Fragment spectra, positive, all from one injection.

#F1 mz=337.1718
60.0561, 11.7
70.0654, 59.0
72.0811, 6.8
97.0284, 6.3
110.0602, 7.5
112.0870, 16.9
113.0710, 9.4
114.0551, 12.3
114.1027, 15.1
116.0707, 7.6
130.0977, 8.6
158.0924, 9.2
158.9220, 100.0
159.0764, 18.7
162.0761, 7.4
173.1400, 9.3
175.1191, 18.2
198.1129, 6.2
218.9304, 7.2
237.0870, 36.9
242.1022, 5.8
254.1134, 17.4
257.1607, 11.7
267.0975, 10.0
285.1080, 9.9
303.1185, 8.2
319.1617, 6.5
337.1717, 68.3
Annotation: C12H25N4O7+; most likely C12H24N4O7 as [M+H]+. No structure assigned. tR 15 s.
Assigned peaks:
  70.0654 = C4H8N+
  72.0811 = C4H10N+
  97.0284 = C5H5O2+
  110.0602 = C6H8NO+
  112.0870 = C5H10N3+
  113.0710 = C5H9N2O+
  114.0551 = C5H8NO2+
  114.1027 = C5H12N3+
  116.0707 = C5H10NO2+
  130.0977 = C5H12N3O+
  158.0924 = C6H12N3O2+
  159.0764 = C6H11N2O3+
  162.0761 = C6H12NO4+
  173.1400 = C7H17N4O+
  175.1191 = C6H15N4O2+
  198.1129 = C10H16NO3+
  237.0870 = C11H13N2O4+
  242.1022 = C11H16NO5+ (loss of CH9N3O2)
  254.1134 = C11H16N3O4+ (loss of CH9NO3)
  257.1607 = C11H21N4O3+ (loss of CH4O4)
  319.1617 = C12H23N4O6+ (loss of H2O)
  337.1717 = C12H25N4O7+ precursor

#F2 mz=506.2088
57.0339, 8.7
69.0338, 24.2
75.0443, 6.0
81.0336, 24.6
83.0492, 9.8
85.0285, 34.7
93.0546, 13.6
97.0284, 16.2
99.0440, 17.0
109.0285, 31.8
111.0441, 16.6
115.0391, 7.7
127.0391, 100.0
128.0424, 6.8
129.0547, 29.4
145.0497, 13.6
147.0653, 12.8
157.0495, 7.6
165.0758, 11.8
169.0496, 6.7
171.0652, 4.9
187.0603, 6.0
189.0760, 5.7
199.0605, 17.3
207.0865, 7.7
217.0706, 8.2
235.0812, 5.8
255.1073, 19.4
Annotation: Best ion formula, uncertain: C18H36NO15+. tR 18 s.
Assigned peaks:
  57.0339 = C3H5O+
  69.0338 = C4H5O+
  75.0443 = C3H7O2+
  81.0336 = C5H5O+
  83.0492 = C5H7O+
  85.0285 = C4H5O2+
  93.0546 = C3H9O3+
  97.0284 = C5H5O2+
  99.0440 = C5H7O2+
  109.0285 = C6H5O2+
  111.0441 = C6H7O2+
  115.0391 = C5H7O3+
  127.0391 = C6H7O3+
  129.0547 = C6H9O3+
  145.0497 = C6H9O4+
  147.0653 = C6H11O4+
  157.0495 = C7H9O4+
  165.0758 = C6H13O5+
  169.0496 = C8H9O4+
  171.0652 = C8H11O4+
  187.0603 = C8H11O5+
  189.0760 = C8H13O5+
  199.0605 = C9H11O5+
  207.0865 = C8H15O6+
  217.0706 = C9H13O6+
  235.0812 = C9H15O7+
  255.1073 = C9H19O8+

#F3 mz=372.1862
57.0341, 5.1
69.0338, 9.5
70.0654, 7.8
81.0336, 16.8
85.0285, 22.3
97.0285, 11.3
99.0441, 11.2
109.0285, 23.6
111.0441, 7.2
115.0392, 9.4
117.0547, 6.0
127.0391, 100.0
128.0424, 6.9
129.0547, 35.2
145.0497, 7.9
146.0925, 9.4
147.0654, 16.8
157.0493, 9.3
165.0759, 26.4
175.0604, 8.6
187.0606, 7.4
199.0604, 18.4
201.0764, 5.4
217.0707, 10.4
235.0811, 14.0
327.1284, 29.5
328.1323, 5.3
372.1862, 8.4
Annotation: Best ion formula, uncertain: C14H30NO10+. tR 19 s.
Assigned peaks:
  57.0341 = C3H5O+
  69.0338 = C4H5O+
  81.0336 = C5H5O+
  85.0285 = C4H5O2+
  97.0285 = C5H5O2+
  99.0441 = C5H7O2+
  109.0285 = C6H5O2+
  111.0441 = C6H7O2+
  115.0392 = C5H7O3+
  117.0547 = C5H9O3+
  127.0391 = C6H7O3+
  129.0547 = C6H9O3+
  145.0497 = C6H9O4+
  147.0654 = C6H11O4+
  157.0493 = C7H9O4+
  165.0759 = C6H13O5+
  175.0604 = C7H11O5+
  187.0606 = C8H11O5+
  199.0604 = C9H11O5+
  201.0764 = C9H13O5+
  327.1284 = C12H23O10+ (loss of C2H7N)
  372.1862 = C14H30NO10+ precursor

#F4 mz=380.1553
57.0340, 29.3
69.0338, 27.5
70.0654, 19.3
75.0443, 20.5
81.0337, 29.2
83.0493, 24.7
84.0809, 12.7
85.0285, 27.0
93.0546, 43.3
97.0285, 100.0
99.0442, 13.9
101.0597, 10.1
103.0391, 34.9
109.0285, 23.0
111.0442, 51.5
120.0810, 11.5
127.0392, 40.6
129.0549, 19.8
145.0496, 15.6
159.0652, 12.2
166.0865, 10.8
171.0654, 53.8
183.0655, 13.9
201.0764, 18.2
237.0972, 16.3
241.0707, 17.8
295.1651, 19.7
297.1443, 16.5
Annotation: C15H26NO10+; most likely C15H22O10 as [M+NH4]+. No structure assigned. tR 32 s.
Assigned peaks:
  57.0340 = C3H5O+
  69.0338 = C4H5O+
  75.0443 = C3H7O2+
  81.0337 = C5H5O+
  83.0493 = C5H7O+
  85.0285 = C4H5O2+
  93.0546 = C3H9O3+
  97.0285 = C5H5O2+
  99.0442 = C5H7O2+
  101.0597 = C5H9O2+
  103.0391 = C4H7O3+
  109.0285 = C6H5O2+
  111.0442 = C6H7O2+
  127.0392 = C6H7O3+
  129.0549 = C6H9O3+
  145.0496 = C6H9O4+
  159.0652 = C7H11O4+
  166.0865 = C9H12NO2+
  171.0654 = C8H11O4+
  183.0655 = C9H11O4+
  201.0764 = C9H13O5+
  237.0972 = C9H17O7+

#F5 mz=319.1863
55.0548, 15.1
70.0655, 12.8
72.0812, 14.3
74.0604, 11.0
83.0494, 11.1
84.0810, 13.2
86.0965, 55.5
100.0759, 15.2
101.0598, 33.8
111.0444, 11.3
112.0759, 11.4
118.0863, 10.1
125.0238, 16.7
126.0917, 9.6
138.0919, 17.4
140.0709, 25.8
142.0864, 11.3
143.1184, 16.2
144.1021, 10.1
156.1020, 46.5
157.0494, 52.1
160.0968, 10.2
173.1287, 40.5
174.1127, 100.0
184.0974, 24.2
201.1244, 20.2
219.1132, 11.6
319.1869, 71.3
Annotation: C14H27N2O6+; most likely C14H26N2O6 as [M+H]+. No structure assigned. tR 34 s.
Assigned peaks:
  55.0548 = C4H7+
  70.0655 = C4H8N+
  72.0812 = C4H10N+
  74.0604 = C3H8NO+
  83.0494 = C5H7O+
  84.0810 = C5H10N+
  86.0965 = C5H12N+
  100.0759 = C5H10NO+
  101.0598 = C5H9O2+
  111.0444 = C6H7O2+
  112.0759 = C6H10NO+
  118.0863 = C5H12NO2+
  125.0238 = C6H5O3+
  126.0917 = C7H12NO+
  138.0919 = C8H12NO+
  140.0709 = C7H10NO2+
  142.0864 = C7H12NO2+
  143.1184 = C7H15N2O+
  144.1021 = C7H14NO2+
  156.1020 = C8H14NO2+
  157.0494 = C7H9O4+
  160.0968 = C7H14NO3+
  173.1287 = C8H17N2O2+
  174.1127 = C8H16NO3+
  184.0974 = C9H14NO3+
  201.1244 = C9H17N2O3+
  219.1132 = C12H15N2O2+
  319.1869 = C14H27N2O6+ precursor

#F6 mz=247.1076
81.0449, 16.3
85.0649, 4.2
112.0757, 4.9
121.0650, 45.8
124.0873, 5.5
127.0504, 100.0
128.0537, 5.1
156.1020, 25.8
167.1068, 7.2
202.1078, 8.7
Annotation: C13H15N2O3+; most likely C13H14N2O3 as [M+H]+. No structure assigned. tR 51 s.
Assigned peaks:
  81.0449 = C4H5N2+
  85.0649 = C5H9O+
  112.0757 = C6H10NO+
  121.0650 = C8H9O+
  127.0504 = C5H7N2O2+

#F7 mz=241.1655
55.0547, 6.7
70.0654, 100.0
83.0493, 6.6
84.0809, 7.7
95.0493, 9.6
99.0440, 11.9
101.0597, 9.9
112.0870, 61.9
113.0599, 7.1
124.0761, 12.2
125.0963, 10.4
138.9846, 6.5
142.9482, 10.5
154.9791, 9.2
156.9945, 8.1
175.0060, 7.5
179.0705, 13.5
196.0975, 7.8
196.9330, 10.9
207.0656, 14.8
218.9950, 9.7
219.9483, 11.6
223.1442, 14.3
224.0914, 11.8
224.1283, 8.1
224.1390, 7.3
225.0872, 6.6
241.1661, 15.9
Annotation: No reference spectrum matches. Candidate ion formulas, none certain: C11H21N4O2+ 0.35. By mass alone: 124.0761 C7H10NO+, 112.0870 C5H10N3+, 84.0809 C5H10N+, 70.0654 C4H8N+. Possible markers: 70.0654 (proline immonium). tR 55 s.

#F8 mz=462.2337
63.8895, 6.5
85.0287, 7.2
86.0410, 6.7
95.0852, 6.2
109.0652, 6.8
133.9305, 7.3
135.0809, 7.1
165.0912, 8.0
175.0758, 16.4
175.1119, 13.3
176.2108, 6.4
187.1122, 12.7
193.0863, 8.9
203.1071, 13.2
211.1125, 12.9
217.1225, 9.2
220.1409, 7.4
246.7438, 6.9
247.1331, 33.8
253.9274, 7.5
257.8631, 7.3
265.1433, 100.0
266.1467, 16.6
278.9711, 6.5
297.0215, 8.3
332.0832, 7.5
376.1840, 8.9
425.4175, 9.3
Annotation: C21H36NO10+; most likely C21H32O10 as [M+NH4]+. No structure assigned. tR 111 s.
Assigned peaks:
  85.0287 = C4H5O2+
  95.0852 = C7H11+
  109.0652 = C7H9O+
  135.0809 = C9H11O+
  165.0912 = C10H13O2+
  175.0758 = C11H11O2+
  175.1119 = C12H15O+
  187.1122 = C13H15O+
  193.0863 = C11H13O3+
  203.1071 = C13H15O2+
  211.1125 = C15H15O+
  217.1225 = C14H17O2+
  247.1331 = C15H19O3+
  265.1433 = C15H21O4+

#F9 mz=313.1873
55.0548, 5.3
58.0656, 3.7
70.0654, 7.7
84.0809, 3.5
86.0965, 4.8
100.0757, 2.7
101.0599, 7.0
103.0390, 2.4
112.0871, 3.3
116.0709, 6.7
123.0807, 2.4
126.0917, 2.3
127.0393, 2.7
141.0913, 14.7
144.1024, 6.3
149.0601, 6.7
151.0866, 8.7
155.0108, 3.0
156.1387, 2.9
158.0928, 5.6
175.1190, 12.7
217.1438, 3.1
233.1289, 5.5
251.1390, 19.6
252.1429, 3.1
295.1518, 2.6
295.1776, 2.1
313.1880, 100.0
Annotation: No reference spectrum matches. Candidate ion formulas, none certain: C14H25N4O4+ 0.89. Top candidate: [M+H]+ of C14H24N4O4. If C14H25N4O4+: peaks explained: 295.1776 C14H23N4O3+, 251.1390 C13H19N2O3+, 233.1289 C13H17N2O2+, 217.1438 C11H21O4+, 175.1190 C6H15N4O2+, 158.0928 C6H12N3O2+, 156.1387 C9H18NO+, 151.0866 C8H11N2O+, 149.0601 C9H9O2+, 144.1024 C7H14NO2+, 141.0913 C8H13O2+, 127.0393 C6H7O3+, 126.0917 C7H12NO+, 123.0807 C8H11O+, 116.0709 C5H10NO2+, 112.0871 C5H10N3+, 103.0390 C4H7O3+, 101.0599 C5H9O2+, 100.0757 C5H10NO+, 86.0965 C5H12N+, 84.0809 C5H10N+, 70.0654 C4H8N+, 58.0656 C3H8N+, 55.0548 C4H7+. Neutral losses: H2O to 295.1776. tR 135 s.

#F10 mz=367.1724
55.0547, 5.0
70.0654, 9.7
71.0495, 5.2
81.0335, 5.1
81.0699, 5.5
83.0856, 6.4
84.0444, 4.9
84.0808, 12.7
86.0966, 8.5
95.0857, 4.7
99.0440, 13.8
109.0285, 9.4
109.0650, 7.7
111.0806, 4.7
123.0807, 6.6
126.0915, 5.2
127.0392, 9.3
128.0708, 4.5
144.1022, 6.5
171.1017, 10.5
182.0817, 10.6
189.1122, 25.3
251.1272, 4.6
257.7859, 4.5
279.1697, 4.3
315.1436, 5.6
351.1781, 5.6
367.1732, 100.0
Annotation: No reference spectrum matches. No confident formula. By mass alone: 171.1017 C9H15O3+, 144.1022 C7H14NO2+, 128.0708 C6H10NO2+, 127.0392 C6H7O3+, 126.0915 C7H12NO+, 123.0807 C8H11O+, 111.0806 C7H11O+, 109.0650 C7H9O+, 109.0285 C6H5O2+, 99.0440 C5H7O2+, 95.0857 C7H11+, 86.0966 C5H12N+, 84.0808 C5H10N+, 84.0444 C4H6NO+, 83.0856 C6H11+, 81.0699 C6H9+, 81.0335 C5H5O+, 71.0495 C4H7O+, 70.0654 C4H8N+, 55.0547 C4H7+. Possible markers: 86.0966 (leucine or isoleucine immonium), 84.0808 (lysine or pipecolate immonium), 84.0444 (glutamate or glutamine fragment). tR 162 s.

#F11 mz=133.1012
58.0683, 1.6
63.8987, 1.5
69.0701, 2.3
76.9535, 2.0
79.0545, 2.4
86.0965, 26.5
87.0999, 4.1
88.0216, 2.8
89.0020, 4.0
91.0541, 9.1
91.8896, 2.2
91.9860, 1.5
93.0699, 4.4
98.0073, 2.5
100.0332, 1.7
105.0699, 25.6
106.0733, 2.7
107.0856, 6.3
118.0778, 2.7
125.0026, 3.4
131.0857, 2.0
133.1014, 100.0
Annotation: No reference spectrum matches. No confident formula. Neutral losses: C2H4 to 105.0699, C3H6 to 91.0541. By mass alone: 131.0857 C10H11+, 107.0856 C8H11+, 105.0699 C8H9+, 93.0699 C7H9+, 91.0541 C7H7+, 79.0545 C6H7+. Possible markers: 91.0541 (benzyl or tropylium). tR 205 s.

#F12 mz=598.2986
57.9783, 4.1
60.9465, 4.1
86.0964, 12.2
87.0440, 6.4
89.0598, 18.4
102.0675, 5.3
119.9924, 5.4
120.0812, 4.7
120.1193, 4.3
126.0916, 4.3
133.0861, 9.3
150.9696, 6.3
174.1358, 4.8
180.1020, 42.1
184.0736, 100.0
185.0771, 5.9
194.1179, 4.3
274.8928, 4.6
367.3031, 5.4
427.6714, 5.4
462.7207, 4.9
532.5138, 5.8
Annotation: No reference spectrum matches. No confident formula. By mass alone: 133.0861 C6H13O3+, 89.0598 C4H9O2+, 87.0440 C4H7O2+, 86.0964 C5H12N+. Possible markers: 89.0598 (polyethylene glycol unit). tR 208 s.

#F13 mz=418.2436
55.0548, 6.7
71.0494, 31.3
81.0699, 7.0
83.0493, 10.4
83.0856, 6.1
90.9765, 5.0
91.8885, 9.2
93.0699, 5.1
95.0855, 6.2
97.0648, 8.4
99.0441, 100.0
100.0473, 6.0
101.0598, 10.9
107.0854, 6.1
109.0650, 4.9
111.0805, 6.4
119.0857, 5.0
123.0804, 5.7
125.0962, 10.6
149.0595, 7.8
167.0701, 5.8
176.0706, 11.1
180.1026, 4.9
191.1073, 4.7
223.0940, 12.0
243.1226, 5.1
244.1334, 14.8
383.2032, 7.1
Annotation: C20H36NO8+; most likely C20H32O8 as [M+NH4]+. No structure assigned. tR 224 s.
Assigned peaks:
  55.0548 = C4H7+
  71.0494 = C4H7O+
  81.0699 = C6H9+
  83.0493 = C5H7O+
  83.0856 = C6H11+
  93.0699 = C7H9+
  95.0855 = C7H11+
  97.0648 = C6H9O+
  99.0441 = C5H7O2+
  101.0598 = C5H9O2+
  107.0854 = C8H11+
  109.0650 = C7H9O+
  111.0805 = C7H11O+
  119.0857 = C9H11+
  123.0804 = C8H11O+
  125.0962 = C8H13O+
  149.0595 = C9H9O2+
  167.0701 = C9H11O3+
  176.0706 = C10H10NO2+
  180.1026 = C10H14NO2+
  191.1073 = C12H15O2+
  243.1226 = C12H19O5+

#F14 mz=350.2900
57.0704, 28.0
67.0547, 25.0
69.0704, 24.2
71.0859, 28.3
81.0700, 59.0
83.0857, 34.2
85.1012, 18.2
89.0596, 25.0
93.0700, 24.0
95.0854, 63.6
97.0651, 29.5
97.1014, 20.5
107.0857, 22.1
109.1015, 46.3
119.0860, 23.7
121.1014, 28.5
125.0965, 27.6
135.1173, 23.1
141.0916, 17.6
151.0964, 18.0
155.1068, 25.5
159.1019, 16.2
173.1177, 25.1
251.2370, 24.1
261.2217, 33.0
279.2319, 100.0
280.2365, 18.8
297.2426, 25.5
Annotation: Best ion formula, uncertain: C18H40NO5+. tR 271 s.
Assigned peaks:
  57.0704 = C4H9+
  67.0547 = C5H7+
  69.0704 = C5H9+
  71.0859 = C5H11+
  81.0700 = C6H9+
  83.0857 = C6H11+
  85.1012 = C6H13+
  93.0700 = C7H9+
  95.0854 = C7H11+
  97.0651 = C6H9O+
  97.1014 = C7H13+
  107.0857 = C8H11+
  109.1015 = C8H13+
  119.0860 = C9H11+
  121.1014 = C9H13+
  125.0965 = C8H13O+
  135.1173 = C10H15+
  141.0916 = C8H13O2+
  151.0964 = C6H15O4+
  155.1068 = C9H15O2+
  159.1019 = C8H15O3+
  173.1177 = C9H17O3+
  251.2370 = C17H31O+ (loss of CH9NO4)
  261.2217 = C18H29O+ (loss of H11NO4)
  279.2319 = C18H31O2+ (loss of H9NO3)
  297.2426 = C18H33O3+ (loss of 2 H2O + NH3)
Ranked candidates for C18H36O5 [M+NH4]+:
  Isophloionolic acid, O=C(O)CCCCCCCC(O)C(O)CCCCCCCCO: 0.29
  11,12,13-trihydroxyoctadecanoic acid, CCCCCC(O)C(O)C(O)CCCCCCCCCC(=O)O: 0.05
  not listed: 0.66

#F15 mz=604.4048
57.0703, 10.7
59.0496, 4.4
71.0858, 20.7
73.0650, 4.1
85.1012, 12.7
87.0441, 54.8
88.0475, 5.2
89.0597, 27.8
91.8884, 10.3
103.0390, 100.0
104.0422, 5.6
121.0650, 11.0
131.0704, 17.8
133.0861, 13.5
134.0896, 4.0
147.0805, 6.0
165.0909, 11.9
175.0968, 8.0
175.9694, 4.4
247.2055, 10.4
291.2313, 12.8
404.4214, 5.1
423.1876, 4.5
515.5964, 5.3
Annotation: Tentatively CCCCCCCCCc1ccc(OCCOCCOCCOCCOCCOCCOCCOCC(=O)O)cc1 or a related isomer (C31H54O10, [M+NH4]+). tR 351 s.
Assigned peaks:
  57.0703 = C4H9+
  59.0496 = C3H7O+
  71.0858 = C5H11+
  73.0650 = C4H9O+
  85.1012 = C6H13+
  87.0441 = C4H7O2+
  89.0597 = C4H9O2+
  103.0390 = C4H7O3+
  121.0650 = C8H9O+
  131.0704 = C6H11O3+
  133.0861 = C6H13O3+
  147.0805 = C10H11O+
  165.0909 = C10H13O2+
  175.0968 = C8H15O4+
  247.2055 = C17H27O+
  291.2313 = C19H31O2+
Ranked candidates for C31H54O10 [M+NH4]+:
  CCCCCCCCCc1ccc(OCCOCCOCCOCCOCCOCCOCCOCC(=O)O)cc1: 0.39
  CCC(C)CCC(CC)c1ccc(OCCOCCOCCOCCOCCOCCOCCOCC(=O)O)cc1: 0.05
  CCCCCCC(C)(C)c1ccc(OCCOCCOCCOCCOCCOCCOCCOCC(=O)O)cc1 (in silico): 0.03
  not listed: 0.53

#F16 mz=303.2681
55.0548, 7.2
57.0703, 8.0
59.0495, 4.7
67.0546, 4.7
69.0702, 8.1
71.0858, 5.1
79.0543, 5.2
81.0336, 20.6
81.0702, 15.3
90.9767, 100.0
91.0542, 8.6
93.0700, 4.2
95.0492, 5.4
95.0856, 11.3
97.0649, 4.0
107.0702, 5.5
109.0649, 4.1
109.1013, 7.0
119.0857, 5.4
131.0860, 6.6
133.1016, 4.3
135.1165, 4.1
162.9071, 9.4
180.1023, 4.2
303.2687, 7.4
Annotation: Composition C21H35O+; not identified further. Some main peaks are unassigned, so the spectrum may be mixed. tR 405 s.
